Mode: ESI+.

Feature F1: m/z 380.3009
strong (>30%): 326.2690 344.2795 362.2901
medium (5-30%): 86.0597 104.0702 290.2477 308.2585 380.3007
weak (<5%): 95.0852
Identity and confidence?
Losses from the precursor: H2O to 362.2901, 2 H2O to 344.2795, 3 H2O to 326.2690. C19H42NO6+; most likely C19H41NO6 as [M+H]+. No structure assigned. Retention 8.7 min.

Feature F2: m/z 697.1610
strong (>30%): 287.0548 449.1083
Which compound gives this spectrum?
[M+H]+ of C30H32O19; probably Kaempferol 3-(6''-malonylglucoside)-7-glucoside, O=C(O)CC(=O)OCC1OC(Oc2c(-c3ccc(O)cc3)oc3cc(OC4OC(CO)C(O)C(O)C4O)cc(O)c3c2=O)C(O)C(O)C1O or a near isomer. Retention 8.8 min.
Structure candidates, most likely first: Kaempferol 3-(6''-malonylglucoside)-7-glucoside, O=C(O)CC(=O)OCC1OC(Oc2c(-c3ccc(O)cc3)oc3cc(OC4OC(CO)C(O)C(O)C4O)cc(O)c3c2=O)C(O)C(O)C1O as [M+H]+ 8%; O=C(O)CC(=O)OCC1OC(Oc2cc3c(O)cc(O)cc3[o+]c2-c2ccc(O)c(OC3OC(CO)C(O)C(O)C3O)c2)C(O)C(O)C1O as [M]+ 8%; Cyanidin 3-(6''-malonylglucoside)-5-glucoside, O=C(O)CC(=O)OCC1OC(Oc2cc3c(OC4OC(CO)C(O)C(O)C4O)cc(O)cc3[o+]c2-c2ccc(O)c(O)c2)C(O)C(O)C1O as [M]+ 4%; O=C(O)CC(=O)OCC1OC(Oc2c(-c3ccc(OC4OC(CO)C(O)C(O)C4O)cc3)oc3cc(O)cc(O)c3c2=O)C(O)C(O)C1O as [M+H]+ (in silico) 3%; other 77%

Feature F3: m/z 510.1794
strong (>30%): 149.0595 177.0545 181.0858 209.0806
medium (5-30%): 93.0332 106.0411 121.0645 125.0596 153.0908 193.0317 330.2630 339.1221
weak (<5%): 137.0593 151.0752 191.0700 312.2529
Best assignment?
By mass alone: 153.0908 C9H13O2+, 125.0596 C7H9O2+, 121.0645 C8H9O+, 93.0332 C6H5O+. Formula candidates: C18H33NNaO14+, score 0.36. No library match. Retention 8.8 min.

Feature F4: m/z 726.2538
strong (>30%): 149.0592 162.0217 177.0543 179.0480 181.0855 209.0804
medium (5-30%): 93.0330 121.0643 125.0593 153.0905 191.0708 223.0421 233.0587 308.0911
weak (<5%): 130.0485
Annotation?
Assigned ions: 209.0804 C11H13O4+, 181.0855 C10H13O3+, 177.0543 C10H9O3+, 149.0592 C9H9O2+. Ion formula probably C32H44N3O14S+. Class: Carboxylic acids and derivatives. Retention 8.8 min.
Structure candidates for C32H43N3O14S [M+H]+, most likely first: COc1cc(C(SCC(NC(=O)CCC(N)C(=O)O)C(=O)NCC(=O)O)C(CO)Oc2c(OC)cc(C=CCO)cc2OC)cc(OC)c1O (in silico) 12%; other 88%

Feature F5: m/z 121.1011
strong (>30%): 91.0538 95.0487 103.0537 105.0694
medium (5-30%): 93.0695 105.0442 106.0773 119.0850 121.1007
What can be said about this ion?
Losses from the precursor: C2H4 to 93.0695. Ion formula C9H13+; adduct and structure open. Some main peaks are unassigned, so the spectrum may be mixed. Retention 8.6 min.

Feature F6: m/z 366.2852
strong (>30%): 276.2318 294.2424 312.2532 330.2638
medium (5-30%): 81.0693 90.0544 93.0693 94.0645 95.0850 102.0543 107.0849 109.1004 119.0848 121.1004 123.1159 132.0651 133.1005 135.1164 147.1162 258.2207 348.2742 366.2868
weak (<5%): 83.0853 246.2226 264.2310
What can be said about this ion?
Losses from the precursor: H2O to 348.2742, 2 H2O to 330.2638, 3 H2O to 312.2532. C18H40NO6+; most likely C18H39NO6 as [M+H]+. No structure assigned. Retention 8.6 min.

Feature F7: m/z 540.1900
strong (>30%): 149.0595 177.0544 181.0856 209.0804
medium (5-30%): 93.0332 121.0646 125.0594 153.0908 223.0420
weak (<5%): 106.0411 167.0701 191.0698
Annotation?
By mass alone: 153.0908 C9H13O2+, 125.0594 C7H9O2+, 121.0646 C8H9O+, 93.0332 C6H5O+. Formula candidates: C25H34NO10S+, score 0.37; C19H35NNaO15+, score 0.13. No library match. Retention 8.7 min.

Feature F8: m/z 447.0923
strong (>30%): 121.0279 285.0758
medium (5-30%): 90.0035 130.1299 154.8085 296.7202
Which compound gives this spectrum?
Ion formula probably C21H19O11+. Retention 8.8 min.

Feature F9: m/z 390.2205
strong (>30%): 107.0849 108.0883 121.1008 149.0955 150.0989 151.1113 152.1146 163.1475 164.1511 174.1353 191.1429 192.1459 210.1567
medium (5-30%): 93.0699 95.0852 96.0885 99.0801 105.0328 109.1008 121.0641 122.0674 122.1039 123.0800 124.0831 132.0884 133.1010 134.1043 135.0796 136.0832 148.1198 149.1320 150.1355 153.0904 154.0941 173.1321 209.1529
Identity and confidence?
Losses from the precursor: C6H12O6 to 210.1567. Ion formula probably C19H33O8+. The selected precursor is its M+1 isotope peak. Retention 8.6 min.

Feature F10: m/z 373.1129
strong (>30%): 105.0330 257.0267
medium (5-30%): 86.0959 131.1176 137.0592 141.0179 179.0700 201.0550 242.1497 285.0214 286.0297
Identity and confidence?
Fragments: 179.0700 C10H11O3+, 137.0592 C8H9O2+, 105.0330 C7H5O+. [M+H]+ of C16H20O10; probably O=C(OCC(O)COC1OC(C(=O)O)C(O)C(O)C1O)c1ccccc1 or a near isomer. Class: Organooxygen compounds. Retention 8.7 min.
Structure candidates for C16H20O10 [M+H]+, most likely first: O=C(OCC(O)COC1OC(C(=O)O)C(O)C(O)C1O)c1ccccc1 37%; O=C(OCC(CO)OC1OC(C(=O)O)C(O)C(O)C1O)c1ccccc1 (in silico) 6%; other 57%

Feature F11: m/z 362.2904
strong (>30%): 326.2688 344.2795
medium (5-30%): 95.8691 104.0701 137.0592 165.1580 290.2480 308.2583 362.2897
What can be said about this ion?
Losses from the precursor: H2O to 344.2795, 2 H2O to 326.2688, 3 H2O to 308.2583. C19H40NO5+; most likely C19H39NO5 as [M+H]+. No structure assigned. Retention 8.7 min.

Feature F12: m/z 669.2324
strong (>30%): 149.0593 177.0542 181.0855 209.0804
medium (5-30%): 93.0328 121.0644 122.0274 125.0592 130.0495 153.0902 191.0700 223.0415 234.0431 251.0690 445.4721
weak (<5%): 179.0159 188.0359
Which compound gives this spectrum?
By mass alone: 130.0495 C5H8NO3+, 125.0592 C7H9O2+, 121.0644 C8H9O+, 93.0328 C6H5O+. No confident formula. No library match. Retention 8.8 min.

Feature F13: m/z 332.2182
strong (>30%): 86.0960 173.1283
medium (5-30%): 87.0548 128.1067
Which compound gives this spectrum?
[M+H]+ of C15H29N3O5; a weak lead is Ser-Ile-Leu, CCC(C)C(NC(=O)C(N)CO)C(=O)NC(CC(C)C)C(=O)O or something close to it. Retention 8.8 min.
Structure candidates for C15H29N3O5 [M+H]+, most likely first: Ser-Ile-Ile, CCC(C)C(NC(=O)C(NC(=O)C(N)CO)C(C)CC)C(=O)O 16%; Ser-Ile-Leu, CCC(C)C(NC(=O)C(N)CO)C(=O)NC(CC(C)C)C(=O)O 10%; Ser-Leu-Leu, CC(C)CC(NC(=O)C(CC(C)C)NC(=O)C(N)CO)C(=O)O 4%; Ser-Leu-Ile, CCC(C)C(NC(=O)C(CC(C)C)NC(=O)C(N)CO)C(=O)O 4%; other 66%

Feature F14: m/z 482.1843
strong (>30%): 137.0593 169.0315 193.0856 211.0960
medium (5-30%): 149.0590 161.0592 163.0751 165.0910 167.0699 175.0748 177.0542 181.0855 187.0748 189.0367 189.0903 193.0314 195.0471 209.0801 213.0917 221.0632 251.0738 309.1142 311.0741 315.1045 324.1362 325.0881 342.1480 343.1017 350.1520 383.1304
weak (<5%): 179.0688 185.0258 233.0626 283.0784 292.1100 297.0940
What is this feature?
By mass alone: 167.0699 C9H11O3+, 137.0593 C8H9O2+. No confident formula. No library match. Retention 8.7 min.

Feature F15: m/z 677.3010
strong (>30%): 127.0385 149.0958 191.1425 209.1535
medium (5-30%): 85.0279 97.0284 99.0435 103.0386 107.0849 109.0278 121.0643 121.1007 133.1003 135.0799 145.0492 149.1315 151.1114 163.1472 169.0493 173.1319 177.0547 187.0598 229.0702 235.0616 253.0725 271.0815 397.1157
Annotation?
Fragments: 191.1425 C13H19O+, 149.0958 C10H13O+, 127.0385 C6H7O3+. C31H49O16+; most likely C31H48O16 as [M+H]+. No structure assigned. Retention 8.7 min.

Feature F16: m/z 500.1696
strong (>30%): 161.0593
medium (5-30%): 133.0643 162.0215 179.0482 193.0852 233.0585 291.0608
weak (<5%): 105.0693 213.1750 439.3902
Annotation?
[M+H]+ of C21H29N3O9S; a weak lead is S-sinapylglutathione, COc1cc(C=CCSCC(NC(=O)CCC(N)C(=O)O)C(=O)NCC(=O)O)cc(OC)c1O or something close to it. Class: Carboxylic acids and derivatives. Retention 8.6 min.
Structure candidates for C21H29N3O9S [M+H]+, most likely first: S-sinapylglutathione, COc1cc(C=CCSCC(NC(=O)CCC(N)C(=O)O)C(=O)NCC(=O)O)cc(OC)c1O 43%; sinapyl-glutathione, COc1cc(C=CCNC(CCC(=O)NC(CS)C(=O)NCC(=O)O)C(=O)O)cc(OC)c1O 6%; other 51%

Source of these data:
Organism or sample type: Sorghum bicolor
Instrument: Orbitrap Fusion
Strain: accession PI56
Method: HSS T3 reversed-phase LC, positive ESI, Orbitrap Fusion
Material: root
Data set: Sorghum Root Metabolomics
Keywords: Sorghum, root, plant
